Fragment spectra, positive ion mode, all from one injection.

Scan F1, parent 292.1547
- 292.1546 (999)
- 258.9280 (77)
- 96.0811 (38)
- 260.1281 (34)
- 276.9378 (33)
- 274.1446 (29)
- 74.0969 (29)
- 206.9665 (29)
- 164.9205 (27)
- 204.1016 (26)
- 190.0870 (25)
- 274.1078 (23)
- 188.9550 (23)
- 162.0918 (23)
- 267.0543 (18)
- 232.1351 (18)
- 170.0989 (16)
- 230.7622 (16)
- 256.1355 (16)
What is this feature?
Ion formula C16H22NO4+; adduct and structure open. This scan alone may not settle the call. Elutes at 1.0 min.

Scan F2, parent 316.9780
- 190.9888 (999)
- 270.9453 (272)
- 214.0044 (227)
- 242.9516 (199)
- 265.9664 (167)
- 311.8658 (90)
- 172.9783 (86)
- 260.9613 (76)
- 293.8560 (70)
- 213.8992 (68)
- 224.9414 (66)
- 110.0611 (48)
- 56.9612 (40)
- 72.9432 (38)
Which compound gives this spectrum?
Reads as inorganic or metal-containing ion. Estimated probability 0.80. Elutes at 1.0 min.

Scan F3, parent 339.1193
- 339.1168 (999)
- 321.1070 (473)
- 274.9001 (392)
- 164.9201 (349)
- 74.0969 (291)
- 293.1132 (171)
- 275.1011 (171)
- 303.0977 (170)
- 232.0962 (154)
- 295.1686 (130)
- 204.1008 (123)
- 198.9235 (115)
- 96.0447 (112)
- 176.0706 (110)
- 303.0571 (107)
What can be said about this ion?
Best ion formula, uncertain: C15H19N2O7+. This scan alone may not settle the call. Elutes at 1.0 min.

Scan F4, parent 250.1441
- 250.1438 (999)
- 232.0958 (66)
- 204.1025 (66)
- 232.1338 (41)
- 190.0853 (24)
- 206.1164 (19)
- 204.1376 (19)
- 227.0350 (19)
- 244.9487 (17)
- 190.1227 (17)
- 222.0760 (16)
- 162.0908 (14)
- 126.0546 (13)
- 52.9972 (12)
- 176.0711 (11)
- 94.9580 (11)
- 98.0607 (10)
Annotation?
Ion formula C14H20NO3+; adduct and structure open. This scan alone may not settle the call. Elutes at 1.0 min.

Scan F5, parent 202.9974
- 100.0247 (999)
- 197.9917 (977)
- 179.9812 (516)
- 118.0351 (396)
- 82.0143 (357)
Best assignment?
Reads as magnesium adduct ion (MgC4H7N2O4S+). Estimated probability 0.50. Elutes at 1.0 min.

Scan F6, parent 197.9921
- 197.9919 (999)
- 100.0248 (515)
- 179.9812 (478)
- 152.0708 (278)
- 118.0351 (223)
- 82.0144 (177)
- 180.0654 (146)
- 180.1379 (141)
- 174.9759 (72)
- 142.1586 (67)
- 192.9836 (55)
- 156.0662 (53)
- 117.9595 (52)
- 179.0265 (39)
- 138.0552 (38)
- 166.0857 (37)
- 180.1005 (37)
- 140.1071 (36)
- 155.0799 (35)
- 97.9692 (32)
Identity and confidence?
Neutral losses: H2O to 179.9812, SO3 to 118.0351. Elutes at 1.0 min.

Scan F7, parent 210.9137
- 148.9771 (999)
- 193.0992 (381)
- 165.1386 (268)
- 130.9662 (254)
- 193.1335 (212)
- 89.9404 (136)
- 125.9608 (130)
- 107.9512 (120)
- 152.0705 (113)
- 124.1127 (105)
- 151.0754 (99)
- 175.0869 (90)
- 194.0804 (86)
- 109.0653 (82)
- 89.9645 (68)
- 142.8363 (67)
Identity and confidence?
Unknown. Elutes at 1.0 min.

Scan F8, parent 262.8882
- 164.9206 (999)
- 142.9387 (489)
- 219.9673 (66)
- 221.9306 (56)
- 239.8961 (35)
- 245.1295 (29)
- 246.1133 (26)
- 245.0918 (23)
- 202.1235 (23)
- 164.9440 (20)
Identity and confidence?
Reads as inorganic or metal-containing ion. Estimated probability 0.80. Elutes at 1.0 min.

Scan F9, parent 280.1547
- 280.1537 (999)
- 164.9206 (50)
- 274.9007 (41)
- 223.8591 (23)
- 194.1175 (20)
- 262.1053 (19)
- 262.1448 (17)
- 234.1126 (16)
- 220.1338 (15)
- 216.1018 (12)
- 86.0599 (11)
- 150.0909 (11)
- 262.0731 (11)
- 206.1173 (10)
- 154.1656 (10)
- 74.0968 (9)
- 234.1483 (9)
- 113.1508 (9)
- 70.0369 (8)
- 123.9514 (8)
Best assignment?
Ion formula C15H22NO4+; adduct and structure open. This scan alone may not settle the call. Elutes at 0.9 min.

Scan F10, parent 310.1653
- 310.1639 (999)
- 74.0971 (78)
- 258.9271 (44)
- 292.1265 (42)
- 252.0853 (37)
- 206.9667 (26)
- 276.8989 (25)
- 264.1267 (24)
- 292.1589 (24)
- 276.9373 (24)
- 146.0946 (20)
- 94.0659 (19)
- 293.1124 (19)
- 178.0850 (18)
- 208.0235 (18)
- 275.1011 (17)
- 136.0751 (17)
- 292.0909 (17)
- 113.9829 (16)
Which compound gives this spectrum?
Best ion formula, uncertain: C16H24NO5+. This scan alone may not settle the call. Elutes at 1.0 min.

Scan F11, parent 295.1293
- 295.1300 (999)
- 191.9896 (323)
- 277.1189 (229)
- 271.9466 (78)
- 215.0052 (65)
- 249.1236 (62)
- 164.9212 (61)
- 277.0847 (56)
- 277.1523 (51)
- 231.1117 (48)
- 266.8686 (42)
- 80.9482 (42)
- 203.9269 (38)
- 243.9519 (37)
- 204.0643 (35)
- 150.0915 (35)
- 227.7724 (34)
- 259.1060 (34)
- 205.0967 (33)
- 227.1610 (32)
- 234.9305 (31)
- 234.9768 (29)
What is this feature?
Best ion formula, uncertain: C14H19N2O5+. This scan alone may not settle the call. Elutes at 1.0 min.

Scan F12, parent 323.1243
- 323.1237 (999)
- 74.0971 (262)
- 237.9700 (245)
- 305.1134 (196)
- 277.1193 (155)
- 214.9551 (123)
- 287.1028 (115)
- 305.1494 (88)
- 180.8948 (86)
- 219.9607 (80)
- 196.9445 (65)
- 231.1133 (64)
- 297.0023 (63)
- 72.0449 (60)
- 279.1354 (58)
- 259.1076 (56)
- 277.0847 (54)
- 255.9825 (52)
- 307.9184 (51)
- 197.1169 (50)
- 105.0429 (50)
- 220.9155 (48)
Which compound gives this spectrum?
Ion formula C15H19N2O6+; adduct and structure open. This scan alone may not settle the call. Estimated probability 0.93. Elutes at 1.0 min.
Assigned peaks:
- 72.0449 C3H6NO+
- 74.0971 C4H12N+
- 197.1169 C11H17O3+
- 231.1133 C13H15N2O2+
- 259.1076 C14H15N2O3+
- 277.1193 C14H17N2O4+
- 279.1354 C14H19N2O4+
- 287.1028 C15H15N2O4+
- 305.1134 C15H17N2O5+
- 323.1237 precursor

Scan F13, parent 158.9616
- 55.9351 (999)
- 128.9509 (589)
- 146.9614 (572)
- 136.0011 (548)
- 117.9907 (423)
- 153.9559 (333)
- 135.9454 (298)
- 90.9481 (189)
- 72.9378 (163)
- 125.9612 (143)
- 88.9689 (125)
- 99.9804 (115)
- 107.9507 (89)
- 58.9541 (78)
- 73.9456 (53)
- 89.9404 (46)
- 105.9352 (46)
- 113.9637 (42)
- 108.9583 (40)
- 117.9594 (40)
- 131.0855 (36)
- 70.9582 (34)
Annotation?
Reads as inorganic or metal-containing ion. Estimated probability 0.80. Elutes at 1.0 min.

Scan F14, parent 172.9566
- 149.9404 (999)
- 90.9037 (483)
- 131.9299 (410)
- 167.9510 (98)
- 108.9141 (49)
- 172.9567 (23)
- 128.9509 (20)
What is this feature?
Reads as inorganic or metal-containing ion. Estimated probability 0.80. Elutes at 1.0 min.

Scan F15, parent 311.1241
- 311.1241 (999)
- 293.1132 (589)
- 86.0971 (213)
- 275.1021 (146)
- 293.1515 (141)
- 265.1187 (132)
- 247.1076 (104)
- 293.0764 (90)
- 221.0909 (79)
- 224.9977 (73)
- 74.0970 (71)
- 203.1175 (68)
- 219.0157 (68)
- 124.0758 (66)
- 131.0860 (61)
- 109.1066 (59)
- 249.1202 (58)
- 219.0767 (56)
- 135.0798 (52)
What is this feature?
Ion C14H19N2O6+, likely [M+H]+ of C14H18N2O6; structure open. Class: Carboxylic acids and derivatives. Estimated probability 0.88. Elutes at 1.0 min.
Assigned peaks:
- 74.0970 C4H12N+
- 86.0971 C5H12N+
- 124.0758 C7H10NO+
- 131.0860 C10H11+
- 135.0798 C9H11O+
- 203.1175 C12H15N2O+
- 219.0767 C11H11N2O3+
- 247.1076 C13H15N2O3+
- 265.1187 C13H17N2O4+
- 293.1132 C14H17N2O5+
- 311.1241 precursor

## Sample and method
Source given for the study: environmental samples
Acquired on: Q Exactive
This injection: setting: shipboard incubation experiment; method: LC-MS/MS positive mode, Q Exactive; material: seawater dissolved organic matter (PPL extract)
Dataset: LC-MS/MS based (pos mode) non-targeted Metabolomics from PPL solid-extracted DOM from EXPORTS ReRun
Keywords: dom, EXPORTS, Marine Metabolomics
